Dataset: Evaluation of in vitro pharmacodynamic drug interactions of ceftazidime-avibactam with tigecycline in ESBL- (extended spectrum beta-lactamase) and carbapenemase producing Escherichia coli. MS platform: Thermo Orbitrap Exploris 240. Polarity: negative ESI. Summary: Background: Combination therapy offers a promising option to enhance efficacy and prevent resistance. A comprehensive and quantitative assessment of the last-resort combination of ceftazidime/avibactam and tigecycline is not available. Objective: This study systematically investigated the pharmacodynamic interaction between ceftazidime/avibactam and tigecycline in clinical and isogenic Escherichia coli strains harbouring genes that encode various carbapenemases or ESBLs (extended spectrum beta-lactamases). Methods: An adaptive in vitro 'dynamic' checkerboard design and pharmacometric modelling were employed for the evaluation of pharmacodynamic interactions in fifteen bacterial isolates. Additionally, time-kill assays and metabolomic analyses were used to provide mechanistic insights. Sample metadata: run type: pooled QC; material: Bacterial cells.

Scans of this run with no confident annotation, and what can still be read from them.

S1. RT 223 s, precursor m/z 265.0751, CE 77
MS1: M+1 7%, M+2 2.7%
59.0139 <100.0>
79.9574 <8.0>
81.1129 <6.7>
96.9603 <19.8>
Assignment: Tentative composition C10H17O6S-. This scan alone may not settle the call. (p = 0.87).
Peak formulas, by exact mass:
  96.9603 HO4S- (C10H16O2 lost)
  59.0139 C2H3O2-

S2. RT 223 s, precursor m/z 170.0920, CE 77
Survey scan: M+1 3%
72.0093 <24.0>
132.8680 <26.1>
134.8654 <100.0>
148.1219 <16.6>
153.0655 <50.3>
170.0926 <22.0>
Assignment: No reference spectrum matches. Formula: undetermined. Losses from the precursor: NH3 to 153.0655.

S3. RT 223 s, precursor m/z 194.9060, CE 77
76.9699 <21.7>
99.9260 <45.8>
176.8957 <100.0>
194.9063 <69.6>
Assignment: Likely inorganic or metal-containing ion. (p = 0.80)

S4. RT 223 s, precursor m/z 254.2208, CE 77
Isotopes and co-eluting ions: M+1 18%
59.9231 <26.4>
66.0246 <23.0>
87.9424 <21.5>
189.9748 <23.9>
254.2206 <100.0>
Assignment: Ion formula C16H29O2-; adduct and structure open. The selected precursor is its M+1 isotope peak.

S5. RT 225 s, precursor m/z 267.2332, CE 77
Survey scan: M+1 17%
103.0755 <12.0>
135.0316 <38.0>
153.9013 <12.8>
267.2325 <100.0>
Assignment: Tentative composition C17H31O2-.

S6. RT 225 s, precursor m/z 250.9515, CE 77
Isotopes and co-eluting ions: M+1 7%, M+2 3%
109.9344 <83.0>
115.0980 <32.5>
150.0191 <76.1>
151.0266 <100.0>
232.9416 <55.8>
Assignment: Likely inorganic or metal-containing ion. This scan alone may not settle the call. (p = 0.78)

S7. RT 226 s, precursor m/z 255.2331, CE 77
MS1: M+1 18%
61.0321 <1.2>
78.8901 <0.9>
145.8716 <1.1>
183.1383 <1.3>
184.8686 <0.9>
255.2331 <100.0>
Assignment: Ion formula C16H31O2-; adduct and structure open. Possibly formed in the source.

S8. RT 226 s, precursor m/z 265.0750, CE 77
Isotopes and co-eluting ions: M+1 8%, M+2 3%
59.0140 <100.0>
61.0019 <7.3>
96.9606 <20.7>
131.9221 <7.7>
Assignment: Tentative composition C10H17O6S-. (p = 0.89).
Peak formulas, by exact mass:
  96.9606 HO4S- (C10H16O2 lost)
  59.0140 C2H3O2-

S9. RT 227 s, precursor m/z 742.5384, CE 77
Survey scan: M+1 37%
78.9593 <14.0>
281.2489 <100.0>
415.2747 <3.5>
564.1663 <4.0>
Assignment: C41H77NO8P-; most likely C41H78NO8P as [M-H]-. No structure assigned. Likely class: Glycerophospholipids. (p = 0.86).
Peak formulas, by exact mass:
  281.2489 C18H33O2-
  78.9593 O3P-

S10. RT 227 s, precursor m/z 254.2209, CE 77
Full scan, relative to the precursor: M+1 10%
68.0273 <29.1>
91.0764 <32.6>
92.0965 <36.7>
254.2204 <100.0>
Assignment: C16H29O2-; most likely C16H30O2 as [M-H]-. No structure assigned. The selected precursor is its M+1 isotope peak. (p = 0.71)

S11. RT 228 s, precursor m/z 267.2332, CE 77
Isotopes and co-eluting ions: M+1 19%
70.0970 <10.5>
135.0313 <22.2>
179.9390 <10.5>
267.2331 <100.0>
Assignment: Tentative composition C17H31O2-.

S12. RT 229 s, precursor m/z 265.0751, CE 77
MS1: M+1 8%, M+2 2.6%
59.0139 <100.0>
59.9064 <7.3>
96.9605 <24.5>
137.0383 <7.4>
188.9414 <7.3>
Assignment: Tentative composition C10H17O6S-. (p = 0.52).
Peak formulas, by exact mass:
  96.9605 HO4S- (C10H16O2 lost)
  59.0139 C2H3O2-

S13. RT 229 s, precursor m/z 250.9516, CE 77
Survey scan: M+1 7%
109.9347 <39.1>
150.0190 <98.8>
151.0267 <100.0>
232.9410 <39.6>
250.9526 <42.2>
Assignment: Likely inorganic or metal-containing ion. This scan alone may not settle the call. (p = 0.78)

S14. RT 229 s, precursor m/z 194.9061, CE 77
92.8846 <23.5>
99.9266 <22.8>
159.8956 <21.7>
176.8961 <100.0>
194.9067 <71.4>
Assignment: Likely inorganic or metal-containing ion. (p = 0.65)

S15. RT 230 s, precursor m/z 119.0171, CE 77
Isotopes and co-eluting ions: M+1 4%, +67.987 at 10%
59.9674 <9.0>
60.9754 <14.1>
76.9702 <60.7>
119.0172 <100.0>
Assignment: Tentative composition C4H7O2S-. (p = 0.51).
Peak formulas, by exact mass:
  119.0172 C4H7O2S- (precursor)
  76.9702 CHO2S- (C3H6 lost)
  60.9754 CHOS- (C3H6O lost)

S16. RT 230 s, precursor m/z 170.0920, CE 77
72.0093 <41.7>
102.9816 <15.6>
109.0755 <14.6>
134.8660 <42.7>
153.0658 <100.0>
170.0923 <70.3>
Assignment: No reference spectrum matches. Formula: undetermined. Losses from the precursor: NH3 to 153.0658.

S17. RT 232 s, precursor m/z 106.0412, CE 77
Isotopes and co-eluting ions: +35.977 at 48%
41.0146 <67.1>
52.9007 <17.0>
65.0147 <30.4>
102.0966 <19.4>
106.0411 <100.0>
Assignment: C5H4N3-; most likely C5H5N3 as [M-H]-. No structure assigned. (p = 0.86).
Peak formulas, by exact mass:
  106.0411 C5H4N3- (precursor)
  65.0147 C3HN2- (C2H3N lost)

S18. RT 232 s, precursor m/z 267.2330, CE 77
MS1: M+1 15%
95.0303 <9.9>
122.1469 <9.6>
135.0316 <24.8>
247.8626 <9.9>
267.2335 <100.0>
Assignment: Tentative composition C17H31O2-.

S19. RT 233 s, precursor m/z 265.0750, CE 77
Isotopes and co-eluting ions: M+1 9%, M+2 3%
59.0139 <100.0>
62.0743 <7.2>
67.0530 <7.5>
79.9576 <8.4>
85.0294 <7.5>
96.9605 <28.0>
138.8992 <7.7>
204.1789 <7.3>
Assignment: C10H17O6S-; most likely C10H18O6S as [M-H]-. No structure assigned. This scan alone may not settle the call. (p = 0.73).
Peak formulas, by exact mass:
  96.9605 HO4S- (C10H16O2 lost)
  85.0294 C4H5O2- (C6H12O4S lost)
  59.0139 C2H3O2-

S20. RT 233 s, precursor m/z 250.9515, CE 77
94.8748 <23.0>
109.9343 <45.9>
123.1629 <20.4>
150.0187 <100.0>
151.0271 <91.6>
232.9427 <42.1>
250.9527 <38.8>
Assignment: Likely inorganic or metal-containing ion. This scan alone may not settle the call. (p = 0.78) The spectrum may be mixed.

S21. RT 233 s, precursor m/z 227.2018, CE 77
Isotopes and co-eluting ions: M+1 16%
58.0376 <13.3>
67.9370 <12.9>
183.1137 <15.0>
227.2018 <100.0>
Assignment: Ion formula C14H27O2-; adduct and structure open.

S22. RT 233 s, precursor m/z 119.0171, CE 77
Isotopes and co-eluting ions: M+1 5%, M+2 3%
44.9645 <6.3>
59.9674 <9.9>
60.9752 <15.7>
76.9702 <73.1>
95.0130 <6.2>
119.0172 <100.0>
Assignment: Tentative composition C4H7O2S-. (p = 0.51).
Peak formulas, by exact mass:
  119.0172 C4H7O2S- (precursor)
  76.9702 CHO2S- (C3H6 lost)
  60.9752 CHOS- (C3H6O lost)

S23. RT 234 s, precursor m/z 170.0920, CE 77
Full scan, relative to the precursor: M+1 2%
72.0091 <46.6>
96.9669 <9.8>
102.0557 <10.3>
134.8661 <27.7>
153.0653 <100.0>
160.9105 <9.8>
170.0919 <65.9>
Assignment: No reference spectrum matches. Formula: undetermined. Losses from the precursor: NH3 to 153.0653.

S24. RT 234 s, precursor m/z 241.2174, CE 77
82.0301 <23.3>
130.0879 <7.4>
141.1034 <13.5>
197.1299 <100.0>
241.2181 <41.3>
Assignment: Tentative composition C15H29O2-. Much of the strong signal is not assigned to this ion. The spectrum may be mixed.

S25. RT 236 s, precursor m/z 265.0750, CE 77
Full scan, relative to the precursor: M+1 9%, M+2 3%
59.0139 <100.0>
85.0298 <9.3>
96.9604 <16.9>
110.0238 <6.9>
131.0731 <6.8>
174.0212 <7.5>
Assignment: Tentative composition C10H17O6S-. This scan alone may not settle the call. (p = 0.87).
Peak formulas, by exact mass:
  96.9604 HO4S- (C10H16O2 lost)
  85.0298 C4H5O2- (C6H12O4S lost)
  59.0139 C2H3O2-
